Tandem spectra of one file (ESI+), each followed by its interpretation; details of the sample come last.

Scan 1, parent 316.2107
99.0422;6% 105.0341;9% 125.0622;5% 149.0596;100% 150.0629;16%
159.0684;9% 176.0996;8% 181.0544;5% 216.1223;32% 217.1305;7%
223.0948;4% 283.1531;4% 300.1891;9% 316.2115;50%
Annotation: Candidate ion formulas, none certain: C16H30NO5+ (48% of fragment height). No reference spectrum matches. tR 123 s.

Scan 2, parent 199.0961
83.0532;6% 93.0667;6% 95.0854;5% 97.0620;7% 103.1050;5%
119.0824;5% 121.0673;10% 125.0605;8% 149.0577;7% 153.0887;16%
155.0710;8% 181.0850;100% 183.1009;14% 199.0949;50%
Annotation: Likely formula C10H14O4 ([M+H]+, ion C10H15O4+). (p = 0.84). tR 124 s.
Assigned peaks: 95.0854: C7H11+ | 125.0605: C7H9O2+ (C3H6O2 lost) | 155.0710: C8H11O3+ (C2H4O lost) | 181.0850: C10H13O3+ (H2O lost) | 199.0949: precursor
Candidates for C10H14O4 [M+H]+, with the chance of each: Xylapyrone E, COc1cc(CCCCO)oc(=O)c1, p=0.09 | Annularin A, CCC(O)c1oc(=O)cc(OC)c1C, p=0.04 | other, p=0.87

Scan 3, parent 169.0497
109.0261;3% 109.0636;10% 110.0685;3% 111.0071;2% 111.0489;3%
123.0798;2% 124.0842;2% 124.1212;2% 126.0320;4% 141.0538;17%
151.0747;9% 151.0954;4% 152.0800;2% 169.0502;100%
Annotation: Likely formula C8H8O4 ([M+H]+, ion C8H9O4+). (p = 0.89). tR 126 s.
Assigned peaks: 111.0071: C5H3O3+ (C3H6O lost) | 126.0320: C6H6O3+• | 141.0538: C7H9O3+ (CO lost) | 169.0502: precursor

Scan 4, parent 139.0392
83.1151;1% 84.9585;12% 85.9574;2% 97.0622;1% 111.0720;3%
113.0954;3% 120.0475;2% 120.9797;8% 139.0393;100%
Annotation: The ion is C7H7O3+. This scan alone may not settle the call. tR 127 s.

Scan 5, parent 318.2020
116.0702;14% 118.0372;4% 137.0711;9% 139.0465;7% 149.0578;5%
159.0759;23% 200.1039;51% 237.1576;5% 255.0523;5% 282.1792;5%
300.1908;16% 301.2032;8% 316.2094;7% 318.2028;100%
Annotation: Losses from the precursor: H2O to 300.1908. Candidate ion formulas, none certain: C14H28N3O5+ (72% of fragment height). Top candidate: [M+H]+ of C14H27N3O5. If C14H28N3O5+: fragments: 300.1908 C14H26N3O4+, 282.1792 C14H24N3O3+, 159.0759 C6H11N2O3+, 137.0711 C7H9N2O+, 116.0702 C5H10NO2+. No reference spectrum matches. tR 128 s.

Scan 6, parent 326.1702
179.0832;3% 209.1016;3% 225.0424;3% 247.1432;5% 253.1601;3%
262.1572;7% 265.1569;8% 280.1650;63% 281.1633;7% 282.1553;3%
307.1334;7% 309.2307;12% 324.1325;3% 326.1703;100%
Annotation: Likely formula C15H23N3O5 ([M+H]+, ion C15H24N3O5+). Class: Carboxylic acids and derivatives. This scan alone may not settle the call. (p = 0.76). tR 129 s.
Assigned peaks: 247.1432: C14H19N2O2+ (CH5NO3 lost) | 280.1650: C14H22N3O3+ (CH2O2 lost) | 326.1703: precursor
Candidates for C15H23N3O5 [M+H]+, with the chance of each: O=C(O)CCCCCCCC(=O)NC(Cc1cnc[nH]1)C(=O)O (in silico), p=0.14 | other, p=0.86

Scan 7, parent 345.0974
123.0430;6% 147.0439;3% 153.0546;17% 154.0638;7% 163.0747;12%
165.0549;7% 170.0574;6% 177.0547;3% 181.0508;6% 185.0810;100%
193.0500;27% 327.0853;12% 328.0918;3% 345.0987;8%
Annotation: Likely formula C18H16O7 ([M+H]+, ion C18H17O7+). tR 130 s.

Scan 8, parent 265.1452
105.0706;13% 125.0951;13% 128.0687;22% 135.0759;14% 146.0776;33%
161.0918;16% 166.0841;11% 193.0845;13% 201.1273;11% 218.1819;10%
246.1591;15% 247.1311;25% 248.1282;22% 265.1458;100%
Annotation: By mass alone: 105.0706 C8H9+. No formula scored well. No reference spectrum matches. tR 130 s.

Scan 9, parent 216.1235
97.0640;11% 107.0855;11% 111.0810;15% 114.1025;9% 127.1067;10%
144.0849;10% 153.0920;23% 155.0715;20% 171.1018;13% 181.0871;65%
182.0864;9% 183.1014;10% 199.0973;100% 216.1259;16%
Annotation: Tentative composition C10H18NO4+. (p = 0.88). tR 132 s.
Assigned peaks: 97.0640: C6H9O+ | 107.0855: C8H11+ | 111.0810: C7H11O+ | 153.0920: C9H13O2+ (CH5NO2 lost) | 171.1018: C9H15O3+ (CH3NO lost) | 181.0871: C10H13O3+ (H2O + NH3 lost) | 199.0973: C10H15O4+ (NH3 lost)
Candidates for C10H14O4 [M+NH4]+, with the chance of each: 1,6,8-trimethyl-3,9-dioxabicyclo[4.2.1]nonane-2,4-dione, CC1CC2(C)CC(=O)OC(=O)C1(C)O2, p=0.15 | other, p=0.85

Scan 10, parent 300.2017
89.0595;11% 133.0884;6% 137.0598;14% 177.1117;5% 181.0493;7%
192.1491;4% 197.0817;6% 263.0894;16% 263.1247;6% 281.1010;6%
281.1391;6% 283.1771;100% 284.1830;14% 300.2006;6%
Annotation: [M+NH4]+ of C12H26O7, probably Hexaethylene glycol, OCCOCCOCCOCCOCCOCCO. This scan alone may not settle the call. (p = 0.85). tR 135 s.
Assigned peaks: 89.0595: C4H9O2+ | 137.0598: C8H9O2+ | 283.1771: C12H27O7+ (NH3 lost) | 300.2006: precursor
Candidates for C12H26O7 [M+NH4]+, with the chance of each: Hexaethylene glycol, OCCOCCOCCOCCOCCOCCO, p=0.85 | other, p=0.15

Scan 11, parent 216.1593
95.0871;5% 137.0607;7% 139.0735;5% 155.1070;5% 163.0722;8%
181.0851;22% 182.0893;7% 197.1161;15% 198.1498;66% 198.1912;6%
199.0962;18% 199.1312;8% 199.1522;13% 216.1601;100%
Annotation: Likely formula C11H21NO3 ([M+H]+, ion C11H22NO3+). tR 137 s.

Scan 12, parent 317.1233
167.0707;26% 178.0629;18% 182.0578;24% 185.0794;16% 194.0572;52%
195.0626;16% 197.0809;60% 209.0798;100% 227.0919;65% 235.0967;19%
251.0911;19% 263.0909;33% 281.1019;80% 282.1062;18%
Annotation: Likely formula C14H20O8 ([M+H]+, ion C14H21O8+). (p = 0.86). tR 137 s.
Assigned peaks: 167.0707: C9H11O3+ | 178.0629: C10H10O3+• | 182.0578: C9H10O4+• | 185.0794: C9H13O4+ | 194.0572: C10H10O4+• | 197.0809: C10H13O4+ | 209.0798: C11H13O4+ | 227.0919: C11H15O5+ (C3H6O3 lost) | 235.0967: C13H15O4+ (CH6O4 lost) | 251.0911: C13H15O5+ (CH6O3 lost) | 263.0909: C14H15O5+ (3 H2O lost) | 281.1019: C14H17O6+ (2 H2O lost)

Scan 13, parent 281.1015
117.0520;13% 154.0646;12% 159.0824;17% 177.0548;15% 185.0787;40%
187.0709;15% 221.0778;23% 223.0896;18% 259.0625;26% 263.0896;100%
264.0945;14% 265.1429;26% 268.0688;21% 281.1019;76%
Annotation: Tentative composition C14H17O6+. tR 141 s.

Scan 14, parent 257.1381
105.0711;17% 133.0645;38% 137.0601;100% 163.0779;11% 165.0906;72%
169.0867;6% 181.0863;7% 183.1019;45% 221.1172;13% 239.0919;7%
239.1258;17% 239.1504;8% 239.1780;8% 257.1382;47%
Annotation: [M+H]+ of C13H20O5; best candidate, uncertain: 2-[4-(3-Hydroxypropyl)-2-methoxyphenoxy]-1,3-propanediol, COc1cc(CCCO)ccc1OC(CO)CO. (p = 0.61). tR 143 s.
Assigned peaks: 133.0645: C9H9O+ | 137.0601: C8H9O2+ | 165.0906: C10H13O2+ (C3H8O3 lost) | 169.0867: C9H13O3+ (C4H8O2 lost) | 181.0863: C10H13O3+ (C3H8O2 lost) | 183.1019: C10H15O3+ (C3H6O2 lost) | 221.1172: C13H17O3+ (2 H2O lost) | 239.1258: C13H19O4+ (H2O lost) | 257.1382: precursor
Candidates for C13H20O5 [M+H]+, with the chance of each: 2-[4-(3-Hydroxypropyl)-2-methoxyphenoxy]-1,3-propanediol, COc1cc(CCCO)ccc1OC(CO)CO, p=0.61 | other, p=0.39

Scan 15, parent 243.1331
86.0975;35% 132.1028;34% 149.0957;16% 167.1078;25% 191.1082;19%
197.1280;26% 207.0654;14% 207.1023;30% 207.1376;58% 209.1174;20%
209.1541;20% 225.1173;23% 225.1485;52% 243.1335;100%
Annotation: The ion is C11H19N2O4+. This scan alone may not settle the call. tR 145 s.

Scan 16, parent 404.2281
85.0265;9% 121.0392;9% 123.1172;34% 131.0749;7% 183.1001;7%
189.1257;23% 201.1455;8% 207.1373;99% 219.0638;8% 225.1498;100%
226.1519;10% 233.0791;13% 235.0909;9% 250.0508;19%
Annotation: Likely formula C19H30O8 ([M+NH4]+, ion C19H34NO8+). (p = 0.81). tR 147 s.
Assigned peaks: 123.1172: C9H15+ | 183.1001: C10H15O3+ | 189.1257: C13H17O+ | 207.1373: C13H19O2+ | 219.0638: C12H11O4+ | 225.1498: C13H21O3+
Candidates for C19H30O8 [M+NH4]+, with the chance of each: Sonchuionoside C, CC(=O)C=CC1=C(C)C(O)C(OC2OC(CO)C(O)C(O)C2O)CC1(C)C, p=0.16 | CC(=O)C=CC12OC1(C)CC(OC1OC(CO)C(O)C(O)C1O)CC2(C)C, p=0.13 | CC(=O)C=CC1=C(C)C(OC2OC(CO)C(O)C(O)C2O)C(O)CC1(C)C, p=0.08 | CC(=O)C=C(O)C1=C(C)CC(OC2OC(CO)C(O)C(O)C2O)CC1(C)C, p=0.06 | other, p=0.57

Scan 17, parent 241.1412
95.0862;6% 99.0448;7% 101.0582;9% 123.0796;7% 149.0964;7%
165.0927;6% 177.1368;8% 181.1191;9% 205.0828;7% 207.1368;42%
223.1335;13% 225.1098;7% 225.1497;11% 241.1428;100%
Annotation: Tentative composition C13H21O4+. This scan alone may not settle the call. tR 148 s.

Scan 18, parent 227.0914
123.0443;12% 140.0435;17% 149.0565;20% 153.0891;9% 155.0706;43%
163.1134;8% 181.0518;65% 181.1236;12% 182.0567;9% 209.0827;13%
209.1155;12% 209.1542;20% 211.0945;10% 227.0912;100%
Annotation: Likely formula C11H14O5 ([M+H]+, ion C11H15O5+). tR 148 s.

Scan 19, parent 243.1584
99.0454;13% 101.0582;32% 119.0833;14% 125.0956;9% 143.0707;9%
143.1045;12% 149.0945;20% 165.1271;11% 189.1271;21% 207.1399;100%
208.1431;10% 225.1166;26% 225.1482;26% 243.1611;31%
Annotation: The ion is C13H23O4+. Another ion of the same compound would help confirm this. tR 149 s.

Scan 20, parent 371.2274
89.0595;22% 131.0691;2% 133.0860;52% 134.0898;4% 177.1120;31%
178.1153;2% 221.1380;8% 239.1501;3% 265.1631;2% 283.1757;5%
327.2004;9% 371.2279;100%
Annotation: [M+H]+ of C16H34O9, probably Octaethylene glycol, OCCOCCOCCOCCOCCOCCOCCOCCO. (p = 0.86). tR 150 s.
Assigned peaks: 89.0595: C4H9O2+ | 133.0860: C6H13O3+ | 177.1120: C8H17O4+ | 221.1380: C10H21O5+ | 239.1501: C10H23O6+ | 265.1631: C12H25O6+ | 283.1757: C12H27O7+ (C4H8O2 lost) | 327.2004: C14H31O8+ (C2H4O lost) | 371.2279: precursor
Candidates for C16H34O9 [M+H]+, with the chance of each: Octaethylene glycol, OCCOCCOCCOCCOCCOCCOCCOCCO, p=0.86 | other, p=0.14

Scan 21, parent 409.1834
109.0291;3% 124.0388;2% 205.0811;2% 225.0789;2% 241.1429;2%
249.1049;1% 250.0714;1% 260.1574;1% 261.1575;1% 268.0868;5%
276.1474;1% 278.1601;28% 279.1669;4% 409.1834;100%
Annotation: The ion is C16H34KO9+. Another ion of the same compound would help confirm this. tR 151 s.

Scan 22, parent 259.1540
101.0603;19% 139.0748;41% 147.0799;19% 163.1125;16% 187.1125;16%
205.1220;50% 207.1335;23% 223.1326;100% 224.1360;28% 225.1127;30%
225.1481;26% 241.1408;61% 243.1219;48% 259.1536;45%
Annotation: Likely formula C13H22O5 ([M+H]+, ion C13H23O5+). (p = 0.73). tR 153 s.
Assigned peaks: 101.0603: C5H9O2+ | 139.0748: C8H11O2+ | 147.0799: C10H11O+ | 163.1125: C11H15O+ (C2H8O4 lost) | 187.1125: C13H15O+ (H8O4 lost) | 205.1220: C13H17O2+ (3 H2O lost) | 223.1326: C13H19O3+ (2 H2O lost) | 225.1127: C12H17O4+ (CH6O lost) | 243.1219: C12H19O5+ (CH4 lost) | 259.1536: precursor

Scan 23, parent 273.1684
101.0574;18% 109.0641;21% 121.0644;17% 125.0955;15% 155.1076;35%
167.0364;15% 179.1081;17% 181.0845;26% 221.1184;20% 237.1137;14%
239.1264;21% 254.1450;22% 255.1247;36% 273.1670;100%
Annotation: No formula scored well. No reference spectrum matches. tR 154 s.

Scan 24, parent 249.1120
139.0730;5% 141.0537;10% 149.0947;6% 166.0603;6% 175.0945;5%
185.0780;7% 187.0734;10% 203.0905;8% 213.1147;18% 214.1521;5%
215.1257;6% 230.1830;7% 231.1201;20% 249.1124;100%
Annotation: Tentative composition C14H17O4+. tR 156 s.

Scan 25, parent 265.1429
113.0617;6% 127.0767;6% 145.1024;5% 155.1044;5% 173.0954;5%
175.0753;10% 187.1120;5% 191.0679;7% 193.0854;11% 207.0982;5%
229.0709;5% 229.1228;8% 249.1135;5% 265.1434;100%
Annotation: The ion is C15H21O4+. Possibly formed in the source. tR 158 s.

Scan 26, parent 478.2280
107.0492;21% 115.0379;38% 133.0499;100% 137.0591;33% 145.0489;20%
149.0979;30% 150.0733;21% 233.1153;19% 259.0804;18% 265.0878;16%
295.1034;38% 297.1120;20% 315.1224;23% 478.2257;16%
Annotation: Likely CC(CCc1ccc(O)cc1)OC1OC(COC2OCC(O)(CO)C2O)C(O)C(O)C1O or a close isomer (C21H32O11, [M+NH4]+). (p = 0.71). tR 160 s.
Assigned peaks: 107.0492: C7H7O+ | 115.0379: C5H7O3+ | 133.0499: C5H9O4+ | 137.0591: C8H9O2+ | 145.0489: C6H9O4+ | 233.1153: C14H17O3+ | 259.0804: C11H15O7+ | 295.1034: C11H19O9+ | 315.1224: C18H19O5+ | 478.2257: precursor

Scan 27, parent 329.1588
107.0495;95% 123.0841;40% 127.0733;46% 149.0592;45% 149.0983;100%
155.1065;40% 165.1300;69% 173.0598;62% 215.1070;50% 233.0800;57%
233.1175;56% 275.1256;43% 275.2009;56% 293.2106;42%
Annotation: Tentative composition C16H25O7+. Much of the strong signal is not assigned to this ion. tR 161 s.

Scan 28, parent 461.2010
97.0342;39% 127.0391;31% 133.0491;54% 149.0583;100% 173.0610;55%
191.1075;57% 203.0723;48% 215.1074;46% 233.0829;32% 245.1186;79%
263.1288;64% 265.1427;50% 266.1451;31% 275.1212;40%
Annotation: Likely formula C21H32O11 ([M+H]+, ion C21H33O11+). tR 161 s.

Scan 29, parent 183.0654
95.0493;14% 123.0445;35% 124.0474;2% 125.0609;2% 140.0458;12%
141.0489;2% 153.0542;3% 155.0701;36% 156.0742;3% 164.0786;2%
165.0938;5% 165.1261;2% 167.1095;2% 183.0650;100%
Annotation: [M+H]+ of C9H10O4; best candidate, uncertain: Syringaldehyde, COc1cc(C=O)cc(OC)c1O. (p = 0.69). tR 162 s.
Assigned peaks: 95.0493: C6H7O+ (C3H4O3 lost) | 123.0445: C7H7O2+ (C2H4O2 lost) | 140.0458: C7H8O3+• | 153.0542: C8H9O3+ (CH2O lost) | 155.0701: C8H11O3+ (CO lost) | 183.0650: precursor
Candidates for C9H10O4 [M+H]+, with the chance of each: Syringaldehyde, COc1cc(C=O)cc(OC)c1O, p=0.69 | other, p=0.31

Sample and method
Organism listed for the study: Homo sapiens
Acquired on: maXis
Study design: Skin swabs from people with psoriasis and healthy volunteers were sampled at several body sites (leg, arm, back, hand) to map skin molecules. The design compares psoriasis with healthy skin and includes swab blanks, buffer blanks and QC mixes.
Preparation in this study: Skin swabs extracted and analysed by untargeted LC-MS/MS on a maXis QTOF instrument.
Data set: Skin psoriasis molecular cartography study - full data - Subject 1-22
